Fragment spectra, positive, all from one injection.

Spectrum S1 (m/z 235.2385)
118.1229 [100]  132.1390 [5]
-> Ion formula probably C12H31N2O2+. (p = 0.71). Retention time: 1578 s.
Peaks: 118.1229: C6H16NO+ (C6H15NO lost); 132.1390: C7H18NO+ (C5H13NO lost)

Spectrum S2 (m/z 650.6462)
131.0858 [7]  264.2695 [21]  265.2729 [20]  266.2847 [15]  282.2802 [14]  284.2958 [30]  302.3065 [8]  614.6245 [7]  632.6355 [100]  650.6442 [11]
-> Tentatively the lipid Cer 42:1;O2 (C42H83NO3, [M+H]+). (p = 0.53). Retention time: 1509 s.
Peaks: 131.0858: C10H11+; 264.2695: C18H34N+; 266.2847: C18H36N+; 282.2802: C18H36NO+; 284.2958: C18H38NO+; 302.3065: C18H40NO2+; 614.6245: C42H80NO+ (2 H2O lost); 632.6355: C42H82NO2+ (H2O lost); 650.6442: precursor

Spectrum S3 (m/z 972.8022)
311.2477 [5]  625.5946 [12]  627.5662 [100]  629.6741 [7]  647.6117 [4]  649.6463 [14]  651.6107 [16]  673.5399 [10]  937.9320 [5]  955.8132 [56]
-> Ion formula probably C63H106NO6+. Retention time: 1634 s.

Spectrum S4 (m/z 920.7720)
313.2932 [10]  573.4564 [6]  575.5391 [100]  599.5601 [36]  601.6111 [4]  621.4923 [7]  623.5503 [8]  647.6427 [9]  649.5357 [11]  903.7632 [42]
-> Ion formula probably C59H102NO6+. Retention time: 1636 s.

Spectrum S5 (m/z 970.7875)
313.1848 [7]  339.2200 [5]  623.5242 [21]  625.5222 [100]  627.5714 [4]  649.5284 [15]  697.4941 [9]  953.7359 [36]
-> Ion formula probably C63H104NO6+. Retention time: 1619 s.
Peaks: 623.5242: C38H71O6+; 625.5222: C41H69O4+; 627.5714: C42H75O3+; 649.5284: C39H71NO6+•

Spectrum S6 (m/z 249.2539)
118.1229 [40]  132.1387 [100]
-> Small ions: 132.1387 C7H18NO+, 118.1229 C6H16NO+. No confident formula. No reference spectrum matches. Retention time: 1522 s.

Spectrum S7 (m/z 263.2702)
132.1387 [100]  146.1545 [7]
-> Ion formula probably C14H35N2O2+. This scan alone may not settle the call. (p = 0.80). Retention time: 1586 s.
Peaks: 132.1387: C7H18NO+ (C7H17NO lost); 146.1545: C8H20NO+ (C6H15NO lost)

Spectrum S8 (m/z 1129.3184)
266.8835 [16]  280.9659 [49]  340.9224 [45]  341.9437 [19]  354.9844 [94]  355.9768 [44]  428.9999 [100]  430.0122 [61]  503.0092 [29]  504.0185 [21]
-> Likely siloxane background ion. This scan alone may not settle the call. (p = 0.93). Retention time: 1539 s.

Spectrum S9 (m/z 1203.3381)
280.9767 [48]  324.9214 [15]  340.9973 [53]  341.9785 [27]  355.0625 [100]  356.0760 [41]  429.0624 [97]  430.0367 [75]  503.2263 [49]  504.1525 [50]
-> Likely siloxane background ion. This scan alone may not settle the call. (p = 0.93). Retention time: 1560 s.

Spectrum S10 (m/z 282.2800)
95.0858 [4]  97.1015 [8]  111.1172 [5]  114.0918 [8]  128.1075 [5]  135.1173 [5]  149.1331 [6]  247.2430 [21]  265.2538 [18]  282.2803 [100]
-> Tentatively the lipid FA 18:1 amide (C18H35NO, [M+H]+). (p = 0.61). Retention time: 1585 s.
Peaks: 95.0858: C7H11+ (C11H25NO lost); 97.1015: C7H13+ (C11H23NO lost); 111.1172: C8H15+ (C10H21NO lost); 114.0918: C6H12NO+ (C12H24 lost); 128.1075: C7H14NO+ (C11H22 lost); 135.1173: C10H15+ (C8H21NO lost); 149.1331: C11H17+ (C7H19NO lost); 247.2430: C18H31+ (H2O + NH3 lost); 265.2538: C18H33O+ (NH3 lost); 282.2803: precursor

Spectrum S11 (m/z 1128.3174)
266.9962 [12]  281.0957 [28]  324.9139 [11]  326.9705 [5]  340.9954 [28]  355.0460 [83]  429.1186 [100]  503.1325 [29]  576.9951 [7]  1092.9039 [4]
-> Likely siloxane background ion. This scan alone may not settle the call. (p = 0.93). Retention time: 1550 s.

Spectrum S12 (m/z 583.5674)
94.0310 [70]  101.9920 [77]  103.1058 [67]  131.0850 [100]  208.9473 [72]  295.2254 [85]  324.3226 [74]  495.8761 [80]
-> Ion formula probably C37H75O4+. This scan alone may not settle the call. Retention time: 1525 s.

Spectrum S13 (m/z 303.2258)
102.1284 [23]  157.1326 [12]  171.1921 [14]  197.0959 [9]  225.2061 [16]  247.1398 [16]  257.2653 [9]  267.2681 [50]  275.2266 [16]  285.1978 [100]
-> Ion formula probably C13H32N2NaO4+. Another ion of the same compound would help confirm this. Much of the strong signal is not assigned to this ion. Retention time: 1568 s.

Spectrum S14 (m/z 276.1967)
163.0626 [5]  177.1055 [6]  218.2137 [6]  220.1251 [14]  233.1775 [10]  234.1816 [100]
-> The ion is C17H26NO2+. This scan alone may not settle the call. Much of the strong signal is not assigned to this ion. Retention time: 1589 s.

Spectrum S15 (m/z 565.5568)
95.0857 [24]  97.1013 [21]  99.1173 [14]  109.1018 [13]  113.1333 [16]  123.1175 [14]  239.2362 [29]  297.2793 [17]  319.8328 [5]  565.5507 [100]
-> Small ions: 123.1175 C9H15+, 113.1333 C8H17+, 109.1018 C8H13+, 99.1173 C7H15+, 97.1013 C7H13+, 95.0857 C7H11+. No confident formula. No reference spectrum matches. Retention time: 1524 s.

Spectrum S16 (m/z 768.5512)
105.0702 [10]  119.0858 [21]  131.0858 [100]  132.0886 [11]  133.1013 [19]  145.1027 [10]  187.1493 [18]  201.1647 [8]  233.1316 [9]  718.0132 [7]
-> Small ions: 133.1013 C10H13+, 131.0858 C10H11+, 119.0858 C9H11+, 105.0702 C8H9+. No confident formula. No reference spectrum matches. Retention time: 1552 s.

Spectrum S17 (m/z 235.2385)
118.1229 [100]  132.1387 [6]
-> Ion formula probably C12H31N2O2+. (p = 0.81). Retention time: 1619 s.
Peaks: 118.1229: C6H16NO+ (C6H15NO lost); 132.1387: C7H18NO+ (C5H13NO lost)

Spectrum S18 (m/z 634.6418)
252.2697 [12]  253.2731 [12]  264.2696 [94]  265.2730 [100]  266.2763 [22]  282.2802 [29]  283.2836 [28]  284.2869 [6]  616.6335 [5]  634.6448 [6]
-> Likely inorganic or metal-containing ion. This scan alone may not settle the call. (p = 0.78). Retention time: 1536 s.

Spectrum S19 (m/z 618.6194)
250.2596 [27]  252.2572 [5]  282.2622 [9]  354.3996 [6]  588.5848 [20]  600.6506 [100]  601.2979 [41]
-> Ion formula probably C41H80NO2+. Much of the strong signal is not assigned to this ion. Retention time: 1513 s.

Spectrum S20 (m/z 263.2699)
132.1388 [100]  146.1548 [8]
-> Ion formula probably C14H35N2O2+. (p = 0.54). Retention time: 1625 s.
Peaks: 132.1388: C7H18NO+ (C7H17NO lost); 146.1548: C8H20NO+ (C6H15NO lost)

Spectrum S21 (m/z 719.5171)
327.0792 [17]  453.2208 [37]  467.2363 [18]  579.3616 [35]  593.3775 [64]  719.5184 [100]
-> Ion C46H72O4P+, likely [M+H]+ of C46H71O4P; structure open. (p = 0.72). Retention time: 1506 s.
Peaks: 327.0792: C18H16O4P+; 453.2208: C27H34O4P+; 467.2363: C28H36O4P+; 579.3616: C36H52O4P+ (C10H20 lost); 593.3775: C37H54O4P+ (C9H18 lost); 719.5184: precursor

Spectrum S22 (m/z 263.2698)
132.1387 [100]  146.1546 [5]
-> Ion formula probably C14H35N2O2+. (p = 0.71). Retention time: 1615 s.
Peaks: 132.1387: C7H18NO+ (C7H17NO lost); 146.1546: C8H20NO+ (C6H15NO lost)

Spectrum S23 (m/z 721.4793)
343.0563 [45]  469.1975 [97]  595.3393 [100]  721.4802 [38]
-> Candidate ion formulas, none certain: C39H71NaO8P+ (67% of fragment height); C43H65N2O7+ (64% of fragment height). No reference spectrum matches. Retention time: 1565 s.

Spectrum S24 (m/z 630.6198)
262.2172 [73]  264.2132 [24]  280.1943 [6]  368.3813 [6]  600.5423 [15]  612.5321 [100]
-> Likely inorganic or metal-containing ion. This scan alone may not settle the call. (p = 0.78). Retention time: 1500 s.

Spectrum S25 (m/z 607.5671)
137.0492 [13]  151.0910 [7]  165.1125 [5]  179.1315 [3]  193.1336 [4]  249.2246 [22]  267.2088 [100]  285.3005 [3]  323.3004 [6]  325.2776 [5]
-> The ion is C39H75O4+. This scan alone may not settle the call. Retention time: 1519 s.

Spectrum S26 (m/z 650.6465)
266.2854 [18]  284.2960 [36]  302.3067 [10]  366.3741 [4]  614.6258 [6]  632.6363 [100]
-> Tentatively the lipid Cer 42:1;O2 (C42H83NO3, [M+H]+). (p = 0.67). Retention time: 1499 s.
Peaks: 266.2854: C18H36N+; 284.2960: C18H38NO+; 302.3067: C18H40NO2+; 614.6258: C42H80NO+ (2 H2O lost); 632.6363: C42H82NO2+ (H2O lost)

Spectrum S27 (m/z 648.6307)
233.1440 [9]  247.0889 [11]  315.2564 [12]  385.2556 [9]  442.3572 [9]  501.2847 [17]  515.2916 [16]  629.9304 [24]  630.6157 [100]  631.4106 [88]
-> Ion formula probably C42H82NO3+. Retention time: 1499 s.

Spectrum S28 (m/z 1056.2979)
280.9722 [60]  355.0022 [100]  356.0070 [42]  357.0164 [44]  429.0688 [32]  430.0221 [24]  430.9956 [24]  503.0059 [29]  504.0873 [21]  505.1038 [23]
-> Likely siloxane background ion. This scan alone may not settle the call. (p = 0.93). Retention time: 1517 s.

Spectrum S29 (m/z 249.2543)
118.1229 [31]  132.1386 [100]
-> Small ions: 132.1386 C7H18NO+, 118.1229 C6H16NO+. No confident formula. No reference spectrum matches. Retention time: 1532 s.

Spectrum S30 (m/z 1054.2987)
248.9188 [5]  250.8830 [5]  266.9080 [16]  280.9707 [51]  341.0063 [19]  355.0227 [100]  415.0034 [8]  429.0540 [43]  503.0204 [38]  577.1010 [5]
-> Likely siloxane background ion. This scan alone may not settle the call. (p = 0.93). Retention time: 1516 s.

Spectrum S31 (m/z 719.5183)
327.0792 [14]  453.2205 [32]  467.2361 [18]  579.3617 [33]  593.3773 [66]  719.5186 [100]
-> Ion formula probably C46H72O4P+. This scan alone may not settle the call. (p = 0.72). Retention time: 1496 s.
Peaks: 327.0792: C18H16O4P+; 453.2205: C27H34O4P+; 467.2361: C28H36O4P+; 579.3617: C36H52O4P+ (C10H20 lost); 593.3773: C37H54O4P+ (C9H18 lost); 719.5186: precursor

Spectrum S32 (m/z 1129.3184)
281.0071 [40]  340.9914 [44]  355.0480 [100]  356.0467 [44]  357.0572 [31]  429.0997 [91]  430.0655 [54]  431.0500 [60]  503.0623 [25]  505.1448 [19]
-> Likely siloxane background ion. This scan alone may not settle the call. (p = 0.93). Retention time: 1539 s.

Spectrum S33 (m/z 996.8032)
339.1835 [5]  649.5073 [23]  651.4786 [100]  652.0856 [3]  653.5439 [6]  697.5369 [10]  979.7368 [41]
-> Ion formula probably C65H106NO6+. (p = 0.89). Retention time: 1620 s.
Peaks: 649.5073: C42H67NO4+•; 651.4786: C45H63O3+

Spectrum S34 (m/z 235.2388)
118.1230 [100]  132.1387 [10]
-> Ion formula probably C12H31N2O2+. (p = 0.59). Retention time: 1557 s.
Peaks: 118.1230: C6H16NO+ (C6H15NO lost); 132.1387: C7H18NO+ (C5H13NO lost)

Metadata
Sample origin: Homo sapiens
MS platform: LTQ Orbitrap Velos
Preparation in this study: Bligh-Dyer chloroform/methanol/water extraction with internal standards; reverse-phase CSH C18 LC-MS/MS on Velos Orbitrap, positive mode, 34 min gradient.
Sample metadata: material: cells; treatment: SARS-CoV-2 infection (USA-WA1/2020); strain: HEK293T-ACE2
Title: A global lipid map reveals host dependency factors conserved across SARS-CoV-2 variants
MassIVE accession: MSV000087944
